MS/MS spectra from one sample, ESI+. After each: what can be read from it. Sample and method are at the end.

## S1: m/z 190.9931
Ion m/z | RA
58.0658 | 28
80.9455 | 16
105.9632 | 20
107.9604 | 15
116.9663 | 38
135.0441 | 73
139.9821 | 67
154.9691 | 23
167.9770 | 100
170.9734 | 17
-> Reads as inorganic or metal-containing ion. RT = 2.1 min

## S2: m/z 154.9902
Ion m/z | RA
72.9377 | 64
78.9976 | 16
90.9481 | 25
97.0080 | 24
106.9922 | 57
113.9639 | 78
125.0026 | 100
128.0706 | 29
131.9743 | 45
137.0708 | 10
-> Probably not a sample metabolite as such: iron adduct ion, FeC4H7N2O+. RT = 2.1 min

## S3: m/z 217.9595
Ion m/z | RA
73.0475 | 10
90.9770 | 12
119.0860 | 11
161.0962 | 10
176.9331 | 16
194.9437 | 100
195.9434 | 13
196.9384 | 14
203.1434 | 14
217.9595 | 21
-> Reads as inorganic or metal-containing ion. This scan alone may not settle the call. RT = 2.1 min

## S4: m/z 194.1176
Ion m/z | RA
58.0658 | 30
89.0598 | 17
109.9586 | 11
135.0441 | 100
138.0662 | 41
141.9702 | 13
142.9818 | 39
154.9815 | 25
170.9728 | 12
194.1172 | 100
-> Ion C11H16NO2+, likely [M+H]+ of C11H15NO2; structure open. RT = 2.1 min.
Peaks:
  58.0658 C3H8N+
  135.0441 C8H7O2+ (C3H9N lost)
  194.1172 precursor

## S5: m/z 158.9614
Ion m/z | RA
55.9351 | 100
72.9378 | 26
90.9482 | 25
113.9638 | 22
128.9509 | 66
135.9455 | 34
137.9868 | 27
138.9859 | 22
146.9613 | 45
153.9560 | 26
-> Reads as inorganic or metal-containing ion. RT = 2.2 min

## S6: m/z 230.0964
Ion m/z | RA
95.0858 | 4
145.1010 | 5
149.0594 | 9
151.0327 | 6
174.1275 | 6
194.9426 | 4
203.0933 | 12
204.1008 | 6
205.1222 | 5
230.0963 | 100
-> Low-mass fragments fit 95.0858 C7H11+. RT = 2.2 min

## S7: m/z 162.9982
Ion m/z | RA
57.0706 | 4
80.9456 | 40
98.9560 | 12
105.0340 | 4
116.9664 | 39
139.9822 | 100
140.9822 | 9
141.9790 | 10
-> Reads as inorganic or metal-containing ion. RT = 2.2 min

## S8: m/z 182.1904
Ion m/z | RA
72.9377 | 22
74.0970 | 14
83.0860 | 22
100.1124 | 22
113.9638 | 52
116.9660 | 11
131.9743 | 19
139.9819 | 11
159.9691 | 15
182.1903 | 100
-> Best ion formula, uncertain: C12H24N+. RT = 2.2 min

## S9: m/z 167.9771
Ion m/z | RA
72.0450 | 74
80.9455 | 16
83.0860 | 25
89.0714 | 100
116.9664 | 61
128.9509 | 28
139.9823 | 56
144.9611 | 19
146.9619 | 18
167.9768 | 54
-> Mass differences fit CO to 139.9823. RT = 2.2 min

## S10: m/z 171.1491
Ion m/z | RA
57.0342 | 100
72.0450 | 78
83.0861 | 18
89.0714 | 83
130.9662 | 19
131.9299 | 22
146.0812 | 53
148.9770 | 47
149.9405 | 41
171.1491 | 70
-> Ion C9H19N2O+, likely [M+H]+ of C9H18N2O; structure open. RT = 2.2 min.
Peaks:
  57.0342 C3H5O+
  72.0450 C3H6NO+ (C6H13N lost)
  83.0861 C6H11+ (C3H8N2O lost)
  89.0714 C3H9N2O+ (C6H10 lost)
  171.1491 precursor

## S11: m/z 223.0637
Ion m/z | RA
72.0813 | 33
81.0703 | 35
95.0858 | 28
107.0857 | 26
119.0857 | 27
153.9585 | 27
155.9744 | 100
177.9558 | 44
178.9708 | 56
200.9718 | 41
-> Low-mass fragments fit 119.0857 C9H11+, 107.0857 C8H11+, 95.0858 C7H11+, 81.0703 C6H9+. RT = 2.2 min

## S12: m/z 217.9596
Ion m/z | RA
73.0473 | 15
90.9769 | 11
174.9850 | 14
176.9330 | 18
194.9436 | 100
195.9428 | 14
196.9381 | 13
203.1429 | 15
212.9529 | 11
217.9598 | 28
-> No confident match or formula. RT = 2.2 min

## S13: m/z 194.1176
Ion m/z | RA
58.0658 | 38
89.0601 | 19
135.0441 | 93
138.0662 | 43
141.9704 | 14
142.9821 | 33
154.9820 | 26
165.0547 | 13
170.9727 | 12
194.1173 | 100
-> Ion C11H16NO2+, likely [M+H]+ of C11H15NO2; structure open. RT = 2.2 min.
Peaks:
  58.0658 C3H8N+
  135.0441 C8H7O2+ (C3H9N lost)
  194.1173 precursor

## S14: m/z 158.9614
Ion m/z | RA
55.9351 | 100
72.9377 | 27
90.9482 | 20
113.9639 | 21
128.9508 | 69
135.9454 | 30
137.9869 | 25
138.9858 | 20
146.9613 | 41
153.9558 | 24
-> Reads as inorganic or metal-containing ion. RT = 2.2 min

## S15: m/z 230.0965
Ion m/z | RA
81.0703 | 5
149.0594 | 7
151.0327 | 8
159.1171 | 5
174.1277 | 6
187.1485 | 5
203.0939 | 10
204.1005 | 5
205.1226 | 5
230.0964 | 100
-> Low-mass fragments fit 81.0703 C6H9+. RT = 2.2 min

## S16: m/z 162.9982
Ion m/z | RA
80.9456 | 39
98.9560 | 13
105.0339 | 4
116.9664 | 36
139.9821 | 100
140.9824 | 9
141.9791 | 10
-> Reads as inorganic or metal-containing ion. RT = 2.3 min

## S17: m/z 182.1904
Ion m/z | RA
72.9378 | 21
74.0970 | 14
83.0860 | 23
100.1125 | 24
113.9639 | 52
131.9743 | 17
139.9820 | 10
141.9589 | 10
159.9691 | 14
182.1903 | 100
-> Best ion formula, uncertain: C12H24N+. RT = 2.3 min

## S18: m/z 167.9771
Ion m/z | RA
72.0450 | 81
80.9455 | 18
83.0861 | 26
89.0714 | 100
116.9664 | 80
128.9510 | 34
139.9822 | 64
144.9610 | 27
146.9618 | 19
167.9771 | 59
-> Mass differences fit CO to 139.9822. RT = 2.3 min

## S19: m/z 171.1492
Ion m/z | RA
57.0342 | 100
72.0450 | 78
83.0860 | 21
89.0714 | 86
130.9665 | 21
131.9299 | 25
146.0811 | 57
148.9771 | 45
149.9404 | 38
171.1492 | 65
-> Ion C9H19N2O+, likely [M+H]+ of C9H18N2O; structure open. RT = 2.3 min.
Peaks:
  57.0342 C3H5O+
  72.0450 C3H6NO+ (C6H13N lost)
  83.0860 C6H11+ (C3H8N2O lost)
  89.0714 C3H9N2O+ (C6H10 lost)
  171.1492 precursor

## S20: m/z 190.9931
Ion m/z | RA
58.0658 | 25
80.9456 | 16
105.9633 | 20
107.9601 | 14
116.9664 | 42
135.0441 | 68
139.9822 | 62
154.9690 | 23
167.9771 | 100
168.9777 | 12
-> Reads as inorganic or metal-containing ion. RT = 2.3 min

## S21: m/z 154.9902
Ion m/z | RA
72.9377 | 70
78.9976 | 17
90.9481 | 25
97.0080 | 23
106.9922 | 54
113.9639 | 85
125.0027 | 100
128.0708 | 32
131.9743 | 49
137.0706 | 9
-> Probably not a sample metabolite as such: iron adduct ion, FeC4H7N2O+. RT = 2.3 min

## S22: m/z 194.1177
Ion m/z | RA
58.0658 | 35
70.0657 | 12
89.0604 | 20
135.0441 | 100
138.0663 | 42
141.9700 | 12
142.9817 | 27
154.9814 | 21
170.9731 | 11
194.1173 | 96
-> Ion C11H16NO2+, likely [M+H]+ of C11H15NO2; structure open. RT = 2.3 min.
Peaks:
  58.0658 C3H8N+
  70.0657 C4H8N+
  135.0441 C8H7O2+ (C3H9N lost)
  194.1173 precursor

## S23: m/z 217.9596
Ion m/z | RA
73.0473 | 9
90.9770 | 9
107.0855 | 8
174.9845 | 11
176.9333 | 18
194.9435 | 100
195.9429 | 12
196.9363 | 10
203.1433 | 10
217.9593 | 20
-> Unknown. RT = 2.3 min

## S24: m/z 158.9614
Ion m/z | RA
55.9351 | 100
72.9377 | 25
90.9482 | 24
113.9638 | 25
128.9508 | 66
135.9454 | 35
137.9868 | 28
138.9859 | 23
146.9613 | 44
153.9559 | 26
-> Reads as inorganic or metal-containing ion. RT = 2.3 min

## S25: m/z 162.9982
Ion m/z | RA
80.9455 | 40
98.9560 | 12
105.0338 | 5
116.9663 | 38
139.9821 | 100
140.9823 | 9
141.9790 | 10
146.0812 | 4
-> Reads as inorganic or metal-containing ion. RT = 2.3 min

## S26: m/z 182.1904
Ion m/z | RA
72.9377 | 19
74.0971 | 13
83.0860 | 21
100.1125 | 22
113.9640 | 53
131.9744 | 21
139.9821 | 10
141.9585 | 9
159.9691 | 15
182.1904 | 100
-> Best ion formula, uncertain: C12H24N+. RT = 2.4 min

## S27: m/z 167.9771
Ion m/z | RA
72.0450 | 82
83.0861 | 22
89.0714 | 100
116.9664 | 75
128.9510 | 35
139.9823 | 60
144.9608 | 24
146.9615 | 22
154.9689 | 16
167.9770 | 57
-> Mass differences fit CO to 139.9823. RT = 2.4 min

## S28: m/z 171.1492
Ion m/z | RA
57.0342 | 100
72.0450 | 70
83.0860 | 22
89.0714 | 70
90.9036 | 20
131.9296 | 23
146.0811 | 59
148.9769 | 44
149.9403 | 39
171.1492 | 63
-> Ion C9H19N2O+, likely [M+H]+ of C9H18N2O; structure open. RT = 2.4 min.
Peaks:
  57.0342 C3H5O+
  72.0450 C3H6NO+ (C6H13N lost)
  83.0860 C6H11+ (C3H8N2O lost)
  89.0714 C3H9N2O+ (C6H10 lost)
  171.1492 precursor

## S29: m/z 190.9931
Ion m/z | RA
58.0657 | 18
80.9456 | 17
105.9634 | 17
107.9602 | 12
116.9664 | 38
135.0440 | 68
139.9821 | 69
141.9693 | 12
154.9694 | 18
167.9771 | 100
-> Reads as inorganic or metal-containing ion. RT = 2.4 min

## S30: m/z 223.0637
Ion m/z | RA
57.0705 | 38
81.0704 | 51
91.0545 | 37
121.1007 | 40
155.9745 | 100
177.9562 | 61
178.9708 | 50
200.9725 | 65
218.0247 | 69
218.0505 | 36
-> Low-mass fragments fit 91.0545 C7H7+, 81.0704 C6H9+, 57.0705 C4H9+. Possible markers: 91.0545 (benzyl or tropylium). RT = 2.4 min

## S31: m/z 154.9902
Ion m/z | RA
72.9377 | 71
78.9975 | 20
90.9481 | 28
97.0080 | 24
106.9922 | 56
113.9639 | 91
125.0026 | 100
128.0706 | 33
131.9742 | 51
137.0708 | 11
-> Probably not a sample metabolite as such: iron adduct ion, FeC4H7N2O+. RT = 2.4 min

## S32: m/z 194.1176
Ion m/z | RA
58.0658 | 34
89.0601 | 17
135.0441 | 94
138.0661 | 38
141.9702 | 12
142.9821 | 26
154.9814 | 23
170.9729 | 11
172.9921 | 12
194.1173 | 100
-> Ion C11H16NO2+, likely [M+H]+ of C11H15NO2; structure open. RT = 2.4 min.
Peaks:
  58.0658 C3H8N+
  135.0441 C8H7O2+ (C3H9N lost)
  194.1173 precursor
Chance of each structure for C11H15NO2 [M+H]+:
  1,3-Benzodioxolylbutanamine, CCC(N)Cc1ccc2c(c1)OCO2 (0.14)
  other (0.86)

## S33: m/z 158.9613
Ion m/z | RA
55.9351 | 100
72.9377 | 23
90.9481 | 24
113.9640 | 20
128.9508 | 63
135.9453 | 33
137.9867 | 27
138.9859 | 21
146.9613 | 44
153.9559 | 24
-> Reads as inorganic or metal-containing ion. RT = 2.4 min

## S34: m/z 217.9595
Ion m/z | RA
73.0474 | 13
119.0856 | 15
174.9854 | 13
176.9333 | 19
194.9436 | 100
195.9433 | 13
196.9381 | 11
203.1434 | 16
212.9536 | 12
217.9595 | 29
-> No annotation. RT = 2.4 min

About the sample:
Acquired on: Q Exactive HF
This injection: run type: blank
Study: Tuebingen Forest Soil Meta-Metabolome
Tags: Soil, Meta-Metabolome
